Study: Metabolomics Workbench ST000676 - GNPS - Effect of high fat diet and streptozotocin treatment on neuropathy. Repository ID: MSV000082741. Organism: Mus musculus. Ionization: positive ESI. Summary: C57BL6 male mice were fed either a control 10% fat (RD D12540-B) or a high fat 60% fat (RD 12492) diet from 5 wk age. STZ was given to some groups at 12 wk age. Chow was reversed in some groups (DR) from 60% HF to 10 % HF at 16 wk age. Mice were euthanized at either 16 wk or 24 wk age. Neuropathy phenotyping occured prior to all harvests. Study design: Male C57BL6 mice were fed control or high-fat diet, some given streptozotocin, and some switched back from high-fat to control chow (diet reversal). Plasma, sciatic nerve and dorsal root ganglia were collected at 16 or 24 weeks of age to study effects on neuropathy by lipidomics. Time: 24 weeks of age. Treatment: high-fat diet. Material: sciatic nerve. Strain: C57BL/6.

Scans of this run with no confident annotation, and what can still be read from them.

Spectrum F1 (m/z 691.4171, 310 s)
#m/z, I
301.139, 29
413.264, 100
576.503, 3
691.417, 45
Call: Ion formula probably C40H60NaO8+. This scan alone may not settle the call.
Fragment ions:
  691.417 = C40H60NaO8+ (precursor)
  413.264 = C24H38NaO4+
  301.139 = C16H22NaO4+

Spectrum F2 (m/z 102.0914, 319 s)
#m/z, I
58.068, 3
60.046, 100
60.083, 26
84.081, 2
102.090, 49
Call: Ion formula probably C5H12NO+.

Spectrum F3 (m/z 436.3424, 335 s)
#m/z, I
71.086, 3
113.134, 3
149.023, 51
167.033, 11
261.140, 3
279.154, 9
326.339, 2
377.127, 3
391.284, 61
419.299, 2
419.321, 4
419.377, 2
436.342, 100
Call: [M+NH4]+ of C26H42O4; probably Diisononyl phthalate, CC(C)CCCCCCOC(=O)c1ccccc1C(=O)OCCCCCCC(C)C or a near isomer. Likely class: Benzene and substituted derivatives. This scan alone may not settle the call.
Chance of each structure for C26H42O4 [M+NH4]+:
  Diisononyl phthalate, CC(C)CCCCCCOC(=O)c1ccccc1C(=O)OCCCCCCC(C)C 0.71
  Bis(3,5,5-trimethylhexyl) phthalate, CC(CCOC(=O)c1ccccc1C(=O)OCCC(C)CC(C)(C)C)CC(C)(C)C 0.06
  Dinonyl phthalate, CCCCCCCCCOC(=O)c1ccccc1C(=O)OCCCCCCCCC 0.03
  none of these 0.20
Fragment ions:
  436.342 = C26H46NO4+ (precursor)
  391.284 = C24H39O4+ (loss of C2H7N)
  167.033 = C8H7O4+
  149.023 = C8H5O3+
  71.086 = C5H11+

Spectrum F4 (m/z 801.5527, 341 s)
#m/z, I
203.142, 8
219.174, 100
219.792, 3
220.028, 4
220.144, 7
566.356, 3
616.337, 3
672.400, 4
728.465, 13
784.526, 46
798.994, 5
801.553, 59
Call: [M+NH4]+ of C48H69N3O6; best candidate, uncertain: Irganox 3114, CC(C)(C)c1cc(Cn2c(=O)n(Cc3cc(C(C)(C)C)c(O)c(C(C)(C)C)c3)c(=O)n(Cc3cc(C(C)(C)C)c(O)c(C(C)(C)C)c3)c2=O)cc(C(C)(C)C)c1O.
Chance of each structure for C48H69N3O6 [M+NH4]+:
  Irganox 3114, CC(C)(C)c1cc(Cn2c(=O)n(Cc3cc(C(C)(C)C)c(O)c(C(C)(C)C)c3)c(=O)n(Cc3cc(C(C)(C)C)c(O)c(C(C)(C)C)c3)c2=O)cc(C(C)(C)C)c1O 0.66
  none of these 0.34
Fragment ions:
  801.553 = C48H73N4O6+ (precursor)
  784.526 = C48H70N3O6+ (loss of NH3)
  728.465 = C44H62N3O6+ (loss of C4H11N)
  220.144 = C12H18N3O+
  219.174 = C15H23O+
  203.142 = C14H19O+

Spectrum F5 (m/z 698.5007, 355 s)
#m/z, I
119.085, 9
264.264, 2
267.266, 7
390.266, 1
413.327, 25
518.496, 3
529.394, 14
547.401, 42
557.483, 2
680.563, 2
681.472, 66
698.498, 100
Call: Ion formula probably C42H68NO7+.
Fragment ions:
  698.498 = C42H68NO7+ (precursor)
  681.472 = C42H65O7+ (loss of NH3)
  413.327 = C24H45O5+
  119.085 = C9H11+

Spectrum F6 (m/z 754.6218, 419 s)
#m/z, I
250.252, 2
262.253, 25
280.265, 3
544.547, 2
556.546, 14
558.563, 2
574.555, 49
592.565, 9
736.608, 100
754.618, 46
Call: Tentatively the lipid HexCer 38:2;O2 (C44H83NO8, [M+H]+).
Fragment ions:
  754.618 = C44H84NO8+ (precursor)
  736.608 = C44H82NO7+ (loss of H2O)
  592.565 = C38H74NO3+
  574.555 = C38H72NO2+
  556.546 = C38H70NO+
  262.253 = C18H32N+

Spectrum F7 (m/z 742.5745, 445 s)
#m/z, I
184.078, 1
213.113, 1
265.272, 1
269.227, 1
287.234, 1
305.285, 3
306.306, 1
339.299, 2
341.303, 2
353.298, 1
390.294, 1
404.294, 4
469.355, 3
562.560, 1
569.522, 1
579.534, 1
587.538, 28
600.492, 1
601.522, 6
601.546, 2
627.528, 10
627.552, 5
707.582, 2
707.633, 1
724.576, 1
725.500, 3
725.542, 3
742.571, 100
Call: Ion formula probably C42H81NO7P+.
Fragment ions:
  742.571 = C42H81NO7P+ (precursor)
  587.538 = C39H71O3+
  404.294 = C28H38NO+
  341.303 = C21H41O3+

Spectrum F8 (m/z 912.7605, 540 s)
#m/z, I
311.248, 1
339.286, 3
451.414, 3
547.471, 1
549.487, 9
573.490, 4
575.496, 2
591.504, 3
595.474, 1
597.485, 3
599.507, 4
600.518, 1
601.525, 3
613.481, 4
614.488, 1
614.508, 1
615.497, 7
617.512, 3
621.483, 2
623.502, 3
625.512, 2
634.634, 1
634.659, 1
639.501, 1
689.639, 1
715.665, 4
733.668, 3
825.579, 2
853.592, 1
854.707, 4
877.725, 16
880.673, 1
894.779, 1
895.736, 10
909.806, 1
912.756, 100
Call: Ion formula probably C57H100NO7+. The selected precursor is its M+2 isotope peak.

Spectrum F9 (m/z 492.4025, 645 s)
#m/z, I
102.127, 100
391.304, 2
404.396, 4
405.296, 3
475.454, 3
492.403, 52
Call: Ion formula probably C30H54NO4+. This scan alone may not settle the call.

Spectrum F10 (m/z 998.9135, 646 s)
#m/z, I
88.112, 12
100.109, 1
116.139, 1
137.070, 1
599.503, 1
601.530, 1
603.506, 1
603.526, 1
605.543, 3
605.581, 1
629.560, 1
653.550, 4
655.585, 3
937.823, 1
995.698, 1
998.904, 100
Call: Ion formula probably C64H120NO6+.
Fragment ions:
  998.904 = C64H120NO6+ (precursor)
  655.585 = C40H79O6+
  599.503 = C39H67O4+

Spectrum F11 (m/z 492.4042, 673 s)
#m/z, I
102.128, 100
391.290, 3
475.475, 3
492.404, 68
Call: Ion formula probably C30H54NO4+.

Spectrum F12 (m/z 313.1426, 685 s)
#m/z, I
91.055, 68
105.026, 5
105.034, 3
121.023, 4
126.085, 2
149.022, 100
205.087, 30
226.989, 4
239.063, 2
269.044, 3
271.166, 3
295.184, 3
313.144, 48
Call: [M+H]+ of C19H20O4; probably Benzyl butyl phthalate, CCCCOC(=O)c1ccccc1C(=O)OCc1ccccc1 or a near isomer. Likely class: Benzene and substituted derivatives.
Chance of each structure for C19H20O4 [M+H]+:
  Benzyl butyl phthalate, CCCCOC(=O)c1ccccc1C(=O)OCc1ccccc1 0.44
  none of these 0.56
Fragment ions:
  313.144 = C19H21O4+ (precursor)
  205.087 = C12H13O3+
  149.022 = C8H5O3+
  91.055 = C7H7+

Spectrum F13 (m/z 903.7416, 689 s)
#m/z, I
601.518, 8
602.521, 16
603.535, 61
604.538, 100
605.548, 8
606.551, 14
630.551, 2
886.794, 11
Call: Ion formula probably C57H100NaO6+.
